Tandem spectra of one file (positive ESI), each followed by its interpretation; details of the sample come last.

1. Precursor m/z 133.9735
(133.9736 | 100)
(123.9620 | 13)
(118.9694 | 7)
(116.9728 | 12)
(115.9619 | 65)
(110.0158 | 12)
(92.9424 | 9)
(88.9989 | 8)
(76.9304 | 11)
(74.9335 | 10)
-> Ion formula probably C3H4NOS2+. A better scan would help confirm this. Elutes at 603 s.

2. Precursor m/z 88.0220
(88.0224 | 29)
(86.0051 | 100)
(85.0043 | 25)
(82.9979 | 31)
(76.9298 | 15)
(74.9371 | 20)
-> Ion formula probably C3H6NS+. A better scan would help confirm this. Elutes at 604 s.

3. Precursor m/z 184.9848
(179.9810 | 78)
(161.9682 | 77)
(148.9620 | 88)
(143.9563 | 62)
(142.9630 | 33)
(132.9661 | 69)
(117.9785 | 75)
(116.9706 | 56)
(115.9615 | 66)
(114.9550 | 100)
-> Reads as inorganic or metal-containing ion. A better scan would help confirm this. Elutes at 604 s.

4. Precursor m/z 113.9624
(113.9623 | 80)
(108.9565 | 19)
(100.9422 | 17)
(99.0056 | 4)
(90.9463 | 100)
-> Reads as inorganic or metal-containing ion. A better scan would help confirm this. Elutes at 605 s.

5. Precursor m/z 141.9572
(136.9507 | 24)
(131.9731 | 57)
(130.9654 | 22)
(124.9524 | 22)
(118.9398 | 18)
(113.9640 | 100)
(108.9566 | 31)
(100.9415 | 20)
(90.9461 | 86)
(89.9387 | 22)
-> Reads as inorganic or metal-containing ion. Elutes at 608 s.

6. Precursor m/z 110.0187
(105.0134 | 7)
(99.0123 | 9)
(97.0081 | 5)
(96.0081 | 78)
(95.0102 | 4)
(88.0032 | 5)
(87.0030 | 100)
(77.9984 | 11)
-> Probably not a sample metabolite as such: magnesium adduct ion, MgC2H7O2Na+. Elutes at 609 s.

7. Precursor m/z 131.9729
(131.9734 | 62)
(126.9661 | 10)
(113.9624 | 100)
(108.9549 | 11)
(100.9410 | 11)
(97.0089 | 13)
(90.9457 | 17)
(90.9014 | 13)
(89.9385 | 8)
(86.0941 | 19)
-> Reads as inorganic or metal-containing ion. Elutes at 611 s.

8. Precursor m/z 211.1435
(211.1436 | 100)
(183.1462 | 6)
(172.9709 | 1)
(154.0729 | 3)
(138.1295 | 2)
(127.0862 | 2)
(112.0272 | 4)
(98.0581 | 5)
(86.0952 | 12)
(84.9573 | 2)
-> [M+H]+ of C11H18N2O2; a weak lead is Cyclo(proline-leucine), CC(C)CC1NC(=O)C2CCCN2C1=O or something close to it. Elutes at 614 s.
Annotated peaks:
- m/z 86.0952 C5H12N+
- m/z 127.0862 C6H11N2O+
- m/z 211.1436 precursor
Chance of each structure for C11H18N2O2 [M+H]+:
- Cyclo(proline-leucine), CC(C)CC1NC(=O)C2CCCN2C1=O, p=0.34
- CCCCC1NC(=O)C2CCCN2C1=O, p=0.04
- other, p=0.62

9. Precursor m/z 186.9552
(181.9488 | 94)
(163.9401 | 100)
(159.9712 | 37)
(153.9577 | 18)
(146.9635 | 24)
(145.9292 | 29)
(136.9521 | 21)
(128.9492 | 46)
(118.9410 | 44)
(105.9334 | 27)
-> Reads as inorganic or metal-containing ion. A better scan would help confirm this. Elutes at 615 s.

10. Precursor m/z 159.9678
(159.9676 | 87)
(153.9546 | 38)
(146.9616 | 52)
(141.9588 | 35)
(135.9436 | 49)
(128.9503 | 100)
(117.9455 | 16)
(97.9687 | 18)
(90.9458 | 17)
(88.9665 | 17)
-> Reads as inorganic or metal-containing ion. A better scan would help confirm this. Elutes at 616 s.

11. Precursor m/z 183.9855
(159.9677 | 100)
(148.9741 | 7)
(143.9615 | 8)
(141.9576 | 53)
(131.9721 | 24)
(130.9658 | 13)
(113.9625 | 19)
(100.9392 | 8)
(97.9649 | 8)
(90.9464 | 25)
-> Reads as inorganic or metal-containing ion. Elutes at 618 s.

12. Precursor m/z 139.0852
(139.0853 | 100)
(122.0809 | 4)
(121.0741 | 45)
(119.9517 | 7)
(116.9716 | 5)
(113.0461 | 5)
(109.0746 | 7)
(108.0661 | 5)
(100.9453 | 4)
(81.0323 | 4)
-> Likely formula C7H10N2O ([M+H]+, ion C7H11N2O+). A better scan would help confirm this. Elutes at 618 s.
Annotated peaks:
- m/z 81.0323 C5H5O+
- m/z 109.0746 C6H9N2+
- m/z 121.0741 C7H9N2+
- m/z 139.0853 precursor
Chance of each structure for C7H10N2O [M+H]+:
- 3-(2-methyl-1H-imidazol-5-yl)prop-2-en-1-ol, Cc1ncc(C=CCO)[nH]1, p=0.07
- 3-(5-methyl-1H-imidazol-4-yl)prop-2-en-1-ol, Cc1[nH]cnc1C=CCO, p=0.06
- other, p=0.87

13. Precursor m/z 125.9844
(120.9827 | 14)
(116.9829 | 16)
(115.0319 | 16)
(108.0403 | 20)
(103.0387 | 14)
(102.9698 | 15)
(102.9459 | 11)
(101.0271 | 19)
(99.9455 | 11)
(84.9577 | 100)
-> Reads as inorganic or metal-containing ion. A better scan would help confirm this. Elutes at 619 s.

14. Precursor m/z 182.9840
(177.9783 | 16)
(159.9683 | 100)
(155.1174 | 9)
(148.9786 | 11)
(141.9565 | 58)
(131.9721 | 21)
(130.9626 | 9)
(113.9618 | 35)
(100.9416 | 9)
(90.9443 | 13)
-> Reads as inorganic or metal-containing ion. Elutes at 619 s.

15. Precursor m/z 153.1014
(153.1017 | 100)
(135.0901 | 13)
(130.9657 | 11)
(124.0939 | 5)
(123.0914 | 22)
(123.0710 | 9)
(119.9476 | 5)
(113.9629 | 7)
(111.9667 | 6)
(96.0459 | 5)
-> Ion formula probably C8H13N2O+. Elutes at 620 s.

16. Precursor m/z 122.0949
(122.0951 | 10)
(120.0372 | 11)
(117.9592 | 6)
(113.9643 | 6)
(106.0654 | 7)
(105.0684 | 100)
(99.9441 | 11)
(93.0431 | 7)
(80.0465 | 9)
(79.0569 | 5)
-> Precursor loses NH3 to 105.0684. Low-mass fragments fit 106.0654 C7H8N+. Elutes at 625 s.

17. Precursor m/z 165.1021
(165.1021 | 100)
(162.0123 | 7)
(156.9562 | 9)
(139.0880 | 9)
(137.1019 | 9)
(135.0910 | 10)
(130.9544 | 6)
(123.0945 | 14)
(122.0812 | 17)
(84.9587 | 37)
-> Ion formula probably C9H13N2O+. Elutes at 625 s.

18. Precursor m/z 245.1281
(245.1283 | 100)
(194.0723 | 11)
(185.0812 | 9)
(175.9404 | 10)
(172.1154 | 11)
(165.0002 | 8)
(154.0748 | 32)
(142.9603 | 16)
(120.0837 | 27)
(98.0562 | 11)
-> Likely formula C14H16N2O2 ([M+H]+, ion C14H17N2O2+). Elutes at 627 s.

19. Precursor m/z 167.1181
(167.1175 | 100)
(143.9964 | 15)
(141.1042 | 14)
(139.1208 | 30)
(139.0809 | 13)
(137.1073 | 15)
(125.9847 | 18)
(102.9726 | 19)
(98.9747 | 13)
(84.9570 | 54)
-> Ion formula probably C9H15N2O+. A better scan would help confirm this. Elutes at 629 s.

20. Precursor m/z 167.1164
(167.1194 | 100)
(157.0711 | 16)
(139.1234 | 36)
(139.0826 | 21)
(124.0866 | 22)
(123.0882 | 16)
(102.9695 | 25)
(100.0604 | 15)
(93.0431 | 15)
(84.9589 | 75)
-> Low-mass fragments fit 139.1234 C8H15N2+. Elutes at 630 s.

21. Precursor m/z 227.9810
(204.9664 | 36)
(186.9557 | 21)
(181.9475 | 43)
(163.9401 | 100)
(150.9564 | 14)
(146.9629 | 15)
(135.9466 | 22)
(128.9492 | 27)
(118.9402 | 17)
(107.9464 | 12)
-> Reads as inorganic or metal-containing ion. Elutes at 632 s.

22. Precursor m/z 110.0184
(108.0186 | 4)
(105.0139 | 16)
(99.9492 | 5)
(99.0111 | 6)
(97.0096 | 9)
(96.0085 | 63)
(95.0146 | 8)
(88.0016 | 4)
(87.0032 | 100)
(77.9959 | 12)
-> Probably not a sample metabolite as such: magnesium adduct ion, MgC2H7O2Na+. Elutes at 633 s.

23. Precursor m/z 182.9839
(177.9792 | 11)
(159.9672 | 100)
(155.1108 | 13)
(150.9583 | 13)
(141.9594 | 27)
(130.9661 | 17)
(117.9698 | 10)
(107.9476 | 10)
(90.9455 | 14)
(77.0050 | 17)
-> Reads as inorganic or metal-containing ion. A better scan would help confirm this. Elutes at 640 s.

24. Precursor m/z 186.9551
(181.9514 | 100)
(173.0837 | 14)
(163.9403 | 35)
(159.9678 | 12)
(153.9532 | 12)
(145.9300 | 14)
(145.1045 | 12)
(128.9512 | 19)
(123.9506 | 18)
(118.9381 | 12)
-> Ion formula probably C4H5Cl2O4+. A better scan would help confirm this. Much of the strong signal is not assigned to this ion. Elutes at 648 s.

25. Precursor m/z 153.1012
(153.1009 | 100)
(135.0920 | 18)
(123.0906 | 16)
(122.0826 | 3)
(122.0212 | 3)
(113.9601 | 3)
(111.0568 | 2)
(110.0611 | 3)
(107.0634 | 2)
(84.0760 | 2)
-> Likely formula C8H12N2O ([M+H]+, ion C8H13N2O+). A better scan would help confirm this. Elutes at 653 s.
Annotated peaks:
- m/z 110.0611 C6H8NO+
- m/z 123.0906 C7H11N2+
- m/z 135.0920 C8H11N2+
- m/z 153.1009 precursor

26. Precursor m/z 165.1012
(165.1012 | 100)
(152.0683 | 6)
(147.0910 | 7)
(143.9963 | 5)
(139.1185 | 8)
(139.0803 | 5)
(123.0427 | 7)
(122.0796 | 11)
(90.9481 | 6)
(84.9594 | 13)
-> Ion formula probably C9H13N2O+. A better scan would help confirm this. Elutes at 658 s.

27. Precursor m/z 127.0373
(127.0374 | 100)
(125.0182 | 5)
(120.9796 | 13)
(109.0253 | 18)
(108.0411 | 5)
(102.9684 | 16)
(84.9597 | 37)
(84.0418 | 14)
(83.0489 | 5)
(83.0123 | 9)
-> Reads as inorganic or metal-containing ion. Elutes at 662 s.

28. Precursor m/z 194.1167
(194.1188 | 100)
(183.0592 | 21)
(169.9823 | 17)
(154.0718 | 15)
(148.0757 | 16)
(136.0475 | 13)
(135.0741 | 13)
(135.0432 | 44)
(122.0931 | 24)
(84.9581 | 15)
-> Ion formula probably C11H16NO2+. A better scan would help confirm this. Elutes at 663 s.

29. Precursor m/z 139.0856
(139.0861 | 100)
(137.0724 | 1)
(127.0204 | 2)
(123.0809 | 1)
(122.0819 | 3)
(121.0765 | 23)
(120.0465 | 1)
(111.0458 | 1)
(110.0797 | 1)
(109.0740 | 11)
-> Likely formula C7H10N2O ([M+H]+, ion C7H11N2O+). A better scan would help confirm this. Elutes at 665 s.
Annotated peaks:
- m/z 121.0765 C7H9N2+
- m/z 139.0861 precursor

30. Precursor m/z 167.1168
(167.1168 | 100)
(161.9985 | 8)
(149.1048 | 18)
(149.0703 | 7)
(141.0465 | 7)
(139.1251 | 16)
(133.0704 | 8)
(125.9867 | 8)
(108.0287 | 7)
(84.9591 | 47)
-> The ion is C9H15N2O+. A better scan would help confirm this. Elutes at 666 s.

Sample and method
Organism: Escherichia coli
Instrument: maXis 4G
Study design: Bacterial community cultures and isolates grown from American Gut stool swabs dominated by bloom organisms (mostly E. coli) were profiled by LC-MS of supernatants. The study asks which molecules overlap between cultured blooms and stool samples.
Medium: tryptic soy broth
Extract: solid-phase extraction, methanol eluate
Material: culture supernatant
Project: AMG Bloom Attack
Repository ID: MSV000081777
